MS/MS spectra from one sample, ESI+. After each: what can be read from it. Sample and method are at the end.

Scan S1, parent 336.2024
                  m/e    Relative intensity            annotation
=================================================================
              57.0339                    85              C3H5O+
              59.0496                    92              C3H7O+
              73.0651                    99              C4H9O+
              83.0493                    73              C5H7O+
              88.0759                   137
              95.0855                   165              C7H11+
              97.0650                   999              C6H9O+
              99.0441                   200             C5H7O2+
             101.0600                   702             C5H9O2+
             109.0650                   226              C7H9O+
             109.1012                    97              C8H13+
             111.0442                   100             C6H7O2+
             115.0757                   773            C6H11O2+
             116.0790                    73
             121.1015                   170              C9H13+
             123.0808                   675
             125.0600                   266             C7H9O2+
             127.0756                    97            C7H11O2+
             137.0971                   139             C9H13O+
             145.0504                   106             C6H9O4+
             155.1063                   106            C9H15O2+
             169.0864                   288            C9H13O3+
-> Likely formula C15H26O7 ([M+NH4]+, ion C15H30NO7+). Confidence 0.87. tR 2.6 min.

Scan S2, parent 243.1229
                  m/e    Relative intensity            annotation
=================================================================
              55.0548                   107               C4H7+
              57.0340                   113              C3H5O+
              69.0703                   180               C5H9+
              97.0650                   999              C6H9O+
             107.0857                   128              C8H11+
             109.0651                   258              C7H9O+
             109.1015                   110              C8H13+
             111.0443                   322             C6H7O2+
             113.0601                   230             C6H9O2+
             115.0757                   356            C6H11O2+
             121.1015                   372              C9H13+
             123.0809                   550
             125.0601                   185             C7H9O2+
             137.0964                   293             C9H13O+
             139.1119                   205             C9H15O+
             149.0966                   198 C10H13O+ (C2H6O4 lost)
             165.0918                   261 C10H13O2+ (C2H6O3 lost)
             167.0705                   208 C9H11O3+ (C3H8O2 lost)
             167.1070                   637 C10H15O2+ (C2H4O3 lost)
             169.0856                   123 C9H13O3+ (C3H6O2 lost)
             179.1069                   215 C11H15O2+ (CH2O2 + H2O lost)
             207.1019                   120 C12H15O3+ (2 H2O lost)
-> Likely formula C12H18O5 ([M+H]+, ion C12H19O5+). Confidence 0.85. tR 2.6 min.

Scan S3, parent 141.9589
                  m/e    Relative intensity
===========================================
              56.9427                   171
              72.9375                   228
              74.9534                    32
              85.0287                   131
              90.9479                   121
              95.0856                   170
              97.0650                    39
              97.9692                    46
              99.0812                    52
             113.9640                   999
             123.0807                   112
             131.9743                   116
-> Probably not a sample metabolite as such: iron adduct ion, FeC3H4NO2+. Confidence 0.97. tR 2.6 min.

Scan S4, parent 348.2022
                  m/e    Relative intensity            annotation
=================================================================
              59.0495                    17
              74.0968                    73
              78.0480                    20
              81.0702                    23
              88.0760                    87
              97.0648                    41              C6H9O+
             101.0598                   109             C5H9O2+
             109.0652                   349              C7H9O+
             111.0443                    48             C6H7O2+
             115.0756                    27
             123.0807                    64
             127.0755                    43            C7H11O2+
             129.0543                    26
             141.0921                    37
             154.8405                    24
             169.0863                   999            C9H13O3+
             170.0900                    48
             249.1501                    30
             267.1596                    36
             306.2439                    23
-> Likely formula C16H26O7 ([M+NH4]+, ion C16H30NO7+). Confidence 0.79. tR 2.6 min.

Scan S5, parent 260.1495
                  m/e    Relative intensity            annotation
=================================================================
              59.0496                    88              C3H7O+
              95.0854                    76              C7H11+
              97.0649                   210              C6H9O+
              99.0440                    73             C5H7O2+
             101.0599                   539             C5H9O2+
             109.0651                   362              C7H9O+
             111.0443                    76             C6H7O2+
             111.0807                    82             C7H11O+
             113.0595                    71             C6H9O2+
             115.0758                    85            C6H11O2+
             121.1016                   143              C9H13+
             123.0805                   216
             125.0600                    64             C7H9O2+
             127.0762                    77            C7H11O2+
             139.0760                    59            C8H11O2+
             139.1120                    59             C9H15O+
             149.0962                    75            C10H13O+
             167.0706                    73 C9H11O3+ (C3H11NO2 lost)
             167.1071                    93 C10H15O2+ (C2H7NO3 lost)
             169.0862                   999 C9H13O3+ (C3H9NO2 lost)
             191.1077                    66
             227.1281                    82
-> Likely formula C12H18O5 ([M+NH4]+, ion C12H22NO5+). Confidence 0.72. tR 2.6 min.

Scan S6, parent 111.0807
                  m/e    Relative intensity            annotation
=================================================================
              55.0183                    28  C3H3O+ (C4H8 lost)
              55.0548                   154  C4H7+ (C3H4O lost)
              57.9579                    23
              82.0732                    38
              83.0857                    66    C6H11+ (CO lost)
              86.9929                    41
              91.0544                    57
              93.0447                    29
              93.0699                   217    C7H9+ (H2O lost)
             100.0246                    27
             104.9632                    27
             111.0807                   999   C7H11O+ precursor
-> Likely formula C7H10O ([M+H]+, ion C7H11O+). Confidence 0.80. tR 2.6 min.
Structure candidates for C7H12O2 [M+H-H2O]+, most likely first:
Cyclohexanecarboxylic acid, O=C(O)C1CCCCC1 (0.11)
4-Heptenoic acid, CCC=CCCC(=O)O (0.04)
something else (0.85)

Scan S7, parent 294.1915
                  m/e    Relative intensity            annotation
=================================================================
              51.9385                    97
              57.0340                   126              C3H5O+
              59.0496                   456              C3H7O+
              71.0496                   225              C4H7O+
              73.0651                   323              C4H9O+
              97.0650                   453              C6H9O+
              99.0443                   134             C5H7O2+
             101.0599                   999             C5H9O2+
             111.0442                   156             C6H7O2+
             113.0599                   277             C6H9O2+
             115.0759                   259            C6H11O2+
             121.1013                   319              C9H13+
             123.0808                   851
             124.0840                   162
             144.1018                   112
             169.0853                   126
             207.1000                   455
             237.1099                   358
             276.3247                   106
-> Likely formula C13H24O6 ([M+NH4]+, ion C13H28NO6+). Confidence 0.80. tR 2.6 min.

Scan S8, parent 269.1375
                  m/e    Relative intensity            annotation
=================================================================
              97.0649                   144              C6H9O+
             101.0598                   119             C5H9O2+
             107.0857                    95              C8H11+
             109.0650                   261              C7H9O+
             111.0444                   886             C6H7O2+
             113.0599                   112             C6H9O2+
             121.1018                   113              C9H13+
             123.0808                   193
             123.1173                    97              C9H15+
             139.1124                   194             C9H15O+
             149.0965                    92            C10H13O+
             153.0914                   103            C9H13O2+
             167.1070                   999           C10H15O2+
             177.0912                    92 C11H13O2+ (C3H8O3 lost)
             191.1062                   242 C12H15O2+ (C2H6O3 lost)
             193.1227                   105 C12H17O2+ (C2H4O3 lost)
             197.0790                   284
             201.0924                   111 C13H13O2+ (CH8O3 lost)
             209.1170                   261 C12H17O3+ (C2H4O2 lost)
             219.1020                   276 C13H15O3+ (CH6O2 lost)
             237.1127                   215 C13H17O4+ (CH4O lost)
             255.1229                   188 C13H19O5+ (CH2 lost)
-> Ion formula probably C14H21O5+. Confidence 0.74. tR 2.6 min.

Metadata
Instrument: Q Exactive
Run type: blank
Method: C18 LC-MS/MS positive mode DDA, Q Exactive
Dataset: phase 3 300 human teeth samples
Keywords: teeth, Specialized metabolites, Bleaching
